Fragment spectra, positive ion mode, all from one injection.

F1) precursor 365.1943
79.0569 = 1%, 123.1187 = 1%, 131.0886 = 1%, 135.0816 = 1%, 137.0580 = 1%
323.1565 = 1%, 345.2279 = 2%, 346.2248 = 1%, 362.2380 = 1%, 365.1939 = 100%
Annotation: Best ion formula, uncertain: C18H30NaO6+. Eluted at 4.3 min.

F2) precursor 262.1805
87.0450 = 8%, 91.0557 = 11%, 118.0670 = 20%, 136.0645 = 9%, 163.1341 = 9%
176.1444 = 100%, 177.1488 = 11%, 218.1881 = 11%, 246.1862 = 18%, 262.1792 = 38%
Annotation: Likely formula C16H23NO2 ([M+H]+, ion C16H24NO2+). (p = 0.77). Eluted at 3.7 min.
Assigned peaks: 87.0450: C4H7O2+; 91.0557: C7H7+; 176.1444: C12H18N+ loss of C4H6O2; 262.1792: C16H24NO2+ precursor

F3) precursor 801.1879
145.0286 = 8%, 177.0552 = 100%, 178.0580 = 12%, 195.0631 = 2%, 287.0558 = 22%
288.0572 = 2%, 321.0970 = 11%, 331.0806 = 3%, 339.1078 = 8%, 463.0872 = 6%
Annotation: Likely formula C37H36O20 ([M+H]+, ion C37H37O20+). Likely class: Flavonoids. (p = 0.84). Eluted at 3.6 min.
Assigned peaks: 145.0286: C9H5O2+; 177.0552: C10H9O3+; 287.0558: C15H11O6+; 339.1078: C16H19O8+

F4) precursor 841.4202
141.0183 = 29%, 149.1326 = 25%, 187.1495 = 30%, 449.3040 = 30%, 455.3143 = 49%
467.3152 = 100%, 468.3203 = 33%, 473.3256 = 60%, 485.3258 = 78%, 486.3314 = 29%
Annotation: The ion is C42H65O17+. This scan alone may not settle the call. Eluted at 4.3 min.

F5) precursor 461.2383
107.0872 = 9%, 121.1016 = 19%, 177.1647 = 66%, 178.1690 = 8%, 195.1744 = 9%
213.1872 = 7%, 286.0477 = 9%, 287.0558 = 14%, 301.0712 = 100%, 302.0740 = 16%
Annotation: Small ions: 121.1016 C9H13+. Eluted at 3.8 min.

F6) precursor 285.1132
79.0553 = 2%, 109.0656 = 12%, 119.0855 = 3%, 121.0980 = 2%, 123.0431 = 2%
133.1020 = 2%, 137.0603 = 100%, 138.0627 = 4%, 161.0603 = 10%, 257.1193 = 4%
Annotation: Tentatively 3,9-Dimethoxypterocarpan, COc1ccc2c(c1)OC1c3ccc(OC)cc3OCC21 or a related isomer (C17H16O4, [M+H]+). Likely class: Isoflavonoids. (p = 0.67). Eluted at 6.0 min.
Assigned peaks: 109.0656: C7H9O+; 137.0603: C8H9O2+; 161.0603: C10H9O2+; 257.1193: C16H17O3+ loss of CO

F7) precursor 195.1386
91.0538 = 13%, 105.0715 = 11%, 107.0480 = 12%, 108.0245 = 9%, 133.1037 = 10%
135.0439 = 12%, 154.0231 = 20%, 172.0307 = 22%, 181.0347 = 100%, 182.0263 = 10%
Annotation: Best ion formula, uncertain: C12H19O2+. The call may need more than this one scan. Some main peaks are unassigned, so the spectrum may be mixed. Eluted at 4.7 min.

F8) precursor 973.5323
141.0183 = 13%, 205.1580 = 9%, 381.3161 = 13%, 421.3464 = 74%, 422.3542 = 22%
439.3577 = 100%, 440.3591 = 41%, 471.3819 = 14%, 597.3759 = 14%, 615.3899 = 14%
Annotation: Unknown. Eluted at 5.0 min.

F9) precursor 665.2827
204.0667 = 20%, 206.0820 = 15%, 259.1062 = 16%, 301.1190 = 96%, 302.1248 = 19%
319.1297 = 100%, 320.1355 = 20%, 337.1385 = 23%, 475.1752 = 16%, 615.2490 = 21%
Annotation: Likely formula C34H40N4O10 ([M+H]+, ion C34H41N4O10+). Likely class: Tetrapyrroles and derivatives. This scan alone may not settle the call. (p = 0.85). Eluted at 3.8 min.
Assigned peaks: 204.0667: C11H10NO3+; 206.0820: C11H12NO3+; 301.1190: C16H17N2O4+; 319.1297: C16H19N2O5+; 475.1752: C23H27N2O9+; 615.2490: C33H35N4O8+ loss of CH6O2

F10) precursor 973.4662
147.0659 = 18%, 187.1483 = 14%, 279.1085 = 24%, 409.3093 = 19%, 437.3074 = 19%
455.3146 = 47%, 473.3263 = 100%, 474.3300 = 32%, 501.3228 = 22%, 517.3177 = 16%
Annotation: Likely formula C47H72O21 ([M+H]+, ion C47H73O21+). Eluted at 4.2 min.

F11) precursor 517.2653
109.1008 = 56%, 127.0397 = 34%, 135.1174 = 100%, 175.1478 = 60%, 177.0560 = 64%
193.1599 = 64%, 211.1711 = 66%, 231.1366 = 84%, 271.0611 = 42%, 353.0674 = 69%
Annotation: Best ion formula, uncertain: C25H41O11+. (p = 0.80). Eluted at 3.9 min.
Assigned peaks: 127.0397: C6H7O3+; 135.1174: C10H15+; 177.0560: C10H9O3+; 193.1599: C13H21O+; 211.1711: C13H23O2+; 271.0611: C15H11O5+

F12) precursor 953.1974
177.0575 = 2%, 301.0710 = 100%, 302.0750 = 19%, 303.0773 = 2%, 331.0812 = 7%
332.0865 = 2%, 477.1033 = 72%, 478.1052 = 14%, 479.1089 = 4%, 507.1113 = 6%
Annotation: Best ion formula, uncertain: C44H41O24+. (p = 0.64). Eluted at 3.7 min.
Assigned peaks: 301.0710: C16H13O6+; 477.1033: C22H21O12+; 507.1113: C30H19O8+

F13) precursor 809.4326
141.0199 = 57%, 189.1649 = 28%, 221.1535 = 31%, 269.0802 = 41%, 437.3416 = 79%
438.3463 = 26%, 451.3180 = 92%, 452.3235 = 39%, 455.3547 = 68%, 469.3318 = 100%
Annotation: Best ion formula, uncertain: C42H65O15+. (p = 0.54). Eluted at 4.8 min.
Assigned peaks: 141.0199: C6H5O4+; 189.1649: C14H21+; 455.3547: C30H47O3+; 469.3318: C30H45O4+

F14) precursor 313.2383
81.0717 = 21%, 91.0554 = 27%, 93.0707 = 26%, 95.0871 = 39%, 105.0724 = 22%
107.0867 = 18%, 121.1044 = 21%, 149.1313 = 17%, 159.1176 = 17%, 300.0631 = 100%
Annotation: Likely formula C18H32O4 ([M+H]+, ion C18H33O4+). Some main peaks are unassigned, so the spectrum may be mixed. Eluted at 5.5 min.

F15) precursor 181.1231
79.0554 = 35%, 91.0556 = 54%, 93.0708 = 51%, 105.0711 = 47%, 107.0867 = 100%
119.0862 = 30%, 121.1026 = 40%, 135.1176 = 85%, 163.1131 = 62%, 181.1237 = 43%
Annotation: Likely Dihydroactinidiolide, CC1(C)CCCC2(C)OC(=O)C=C12 (C11H16O2, [M+H]+). Likely class: Benzofurans. (p = 0.80). Eluted at 4.6 min.
Assigned peaks: 79.0554: C6H7+; 91.0556: C7H7+ loss of C4H10O2; 93.0708: C7H9+ loss of C4H8O2; 105.0711: C8H9+ loss of C3H8O2; 107.0867: C8H11+ loss of C3H6O2; 119.0862: C9H11+ loss of C2H6O2; 121.1026: C9H13+ loss of C2H4O2; 135.1176: C10H15+ loss of CH2O2; 163.1131: C11H15O+ loss of H2O; 181.1237: C11H17O2+ precursor
Ranked candidates for C11H16O2 [M+H]+: Dihydroactinidiolide, CC1(C)CCCC2(C)OC(=O)C=C12: 0.80; none of these: 0.20

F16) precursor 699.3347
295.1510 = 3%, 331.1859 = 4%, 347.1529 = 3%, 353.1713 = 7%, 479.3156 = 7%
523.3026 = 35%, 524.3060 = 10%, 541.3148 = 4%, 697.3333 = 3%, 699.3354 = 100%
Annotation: Best ion formula, uncertain: C36H52NaO12+. This scan alone may not settle the call. Eluted at 5.2 min.

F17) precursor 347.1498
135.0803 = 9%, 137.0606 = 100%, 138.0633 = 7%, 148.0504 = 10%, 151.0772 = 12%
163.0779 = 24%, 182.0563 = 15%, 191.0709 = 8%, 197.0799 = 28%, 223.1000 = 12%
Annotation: Likely formula C19H22O6 ([M+H]+, ion C19H23O6+). (p = 0.79). Eluted at 5.6 min.
Assigned peaks: 135.0803: C9H11O+; 137.0606: C8H9O2+; 191.0709: C11H11O3+

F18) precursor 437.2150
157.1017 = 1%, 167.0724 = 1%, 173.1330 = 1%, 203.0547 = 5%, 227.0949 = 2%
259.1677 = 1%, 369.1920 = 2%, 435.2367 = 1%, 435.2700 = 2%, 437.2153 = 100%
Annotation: Best ion formula, uncertain: C21H34NaO8+. Eluted at 3.9 min.

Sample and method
Sample origin: Ceratotherium simum simum
Acquired on: maXis
Study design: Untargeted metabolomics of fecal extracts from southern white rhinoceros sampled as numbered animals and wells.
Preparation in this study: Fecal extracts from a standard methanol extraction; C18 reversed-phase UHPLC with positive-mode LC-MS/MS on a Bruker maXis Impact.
Sample: method: C18 RP-UHPLC, positive mode, Bruker maXis Impact; material: feces; extract: methanol
Study: SD Zoo - TheWilds - Maxis
